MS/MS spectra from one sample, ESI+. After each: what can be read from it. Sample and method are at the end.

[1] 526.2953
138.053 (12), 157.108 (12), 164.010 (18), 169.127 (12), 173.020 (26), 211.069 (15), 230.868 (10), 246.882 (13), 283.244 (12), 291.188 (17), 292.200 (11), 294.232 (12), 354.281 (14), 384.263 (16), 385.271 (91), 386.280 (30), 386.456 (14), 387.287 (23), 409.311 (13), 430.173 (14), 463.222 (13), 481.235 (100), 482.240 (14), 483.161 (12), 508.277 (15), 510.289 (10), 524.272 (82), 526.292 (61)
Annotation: A weak lead: LPE 22:6, C27H44NO7P, [M+H]+. This scan alone may not settle the call. RT 4.2 min.
Annotated peaks: 164.010 C4H7NO4P+; 173.020 C3H10O6P+; 283.244 C21H31+; 292.200 C14H31NO3P+; 354.281 C24H36NO+; 386.280 C21H41NO3P+; 387.287 C25H39O3+; 463.222 C25H36O6P+ loss of C2H9NO; 481.235 C25H38O7P+ loss of C2H7N; 508.277 C27H43NO6P+ loss of H2O; 526.292 precursor

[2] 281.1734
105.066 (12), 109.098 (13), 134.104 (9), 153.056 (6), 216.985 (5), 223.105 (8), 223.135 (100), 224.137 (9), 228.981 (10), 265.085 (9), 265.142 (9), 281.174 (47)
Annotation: Best ion formula, uncertain: C14H26NaO4+. RT 4.3 min.

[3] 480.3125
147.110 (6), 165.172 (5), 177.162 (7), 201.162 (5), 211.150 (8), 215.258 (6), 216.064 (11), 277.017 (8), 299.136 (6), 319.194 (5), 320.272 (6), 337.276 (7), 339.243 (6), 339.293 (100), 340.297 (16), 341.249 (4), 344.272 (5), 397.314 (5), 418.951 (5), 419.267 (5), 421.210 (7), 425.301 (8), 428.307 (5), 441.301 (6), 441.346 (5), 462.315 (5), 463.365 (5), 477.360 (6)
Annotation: Likely the lipid LPE 18:1 (C23H46NO7P, [M+H]+). RT 4.4 min.
Annotated peaks: 177.162 C13H21+; 201.162 C15H21+; 211.150 C16H19+; 337.276 C21H37O3+; 339.293 C21H39O3+; 425.301 C21H46O6P+ loss of C2HNO; 441.301 C21H46O7P+ loss of C2HN

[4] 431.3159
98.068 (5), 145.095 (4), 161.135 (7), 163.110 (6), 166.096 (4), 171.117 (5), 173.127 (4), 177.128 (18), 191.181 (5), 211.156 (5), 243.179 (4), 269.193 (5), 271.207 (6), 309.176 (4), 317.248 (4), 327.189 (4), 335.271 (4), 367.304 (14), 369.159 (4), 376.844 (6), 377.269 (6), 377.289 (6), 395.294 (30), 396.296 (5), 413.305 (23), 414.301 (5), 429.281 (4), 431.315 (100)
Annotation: Composition C27H43O4+; not identified further. RT 4.4 min.

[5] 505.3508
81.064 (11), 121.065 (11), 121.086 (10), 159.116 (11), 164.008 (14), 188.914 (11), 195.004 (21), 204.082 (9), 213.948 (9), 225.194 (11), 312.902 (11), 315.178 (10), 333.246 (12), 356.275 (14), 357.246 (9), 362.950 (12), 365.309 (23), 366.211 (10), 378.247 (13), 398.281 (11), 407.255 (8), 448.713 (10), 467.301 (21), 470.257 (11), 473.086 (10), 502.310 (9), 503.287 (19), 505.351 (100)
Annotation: Best ion formula, uncertain: C28H50NaO6+. This scan alone may not settle the call. RT 4.5 min.

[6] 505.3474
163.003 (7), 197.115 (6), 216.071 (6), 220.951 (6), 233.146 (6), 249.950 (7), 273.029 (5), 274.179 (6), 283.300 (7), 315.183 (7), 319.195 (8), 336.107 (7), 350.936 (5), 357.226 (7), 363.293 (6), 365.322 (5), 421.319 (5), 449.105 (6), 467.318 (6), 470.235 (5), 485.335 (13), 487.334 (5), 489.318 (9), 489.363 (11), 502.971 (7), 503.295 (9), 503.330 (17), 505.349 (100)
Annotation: Best ion formula, uncertain: C28H50NaO6+. This scan alone may not settle the call. RT 4.5 min.

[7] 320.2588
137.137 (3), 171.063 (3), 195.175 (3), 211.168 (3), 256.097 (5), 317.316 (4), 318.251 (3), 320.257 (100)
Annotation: Best ion formula, uncertain: C20H34NO2+. This scan alone may not settle the call. RT 4.6 min.

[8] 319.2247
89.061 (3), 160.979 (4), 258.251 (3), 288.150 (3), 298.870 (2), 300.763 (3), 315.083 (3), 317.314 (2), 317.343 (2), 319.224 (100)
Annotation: Best ion formula, uncertain: C20H31O3+. This scan alone may not settle the call. RT 4.6 min.

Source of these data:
Species: Homo sapiens
Instrument: maXis
Preparation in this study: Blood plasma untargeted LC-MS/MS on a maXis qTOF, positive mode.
Method: LC-MS/MS positive mode maXis
Material: blood plasma
Time: 060 min after dosing
Treatment: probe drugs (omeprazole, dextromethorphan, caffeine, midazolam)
Clinical group: after antibiotics
Dataset: INN - Drug Metabolism Blood
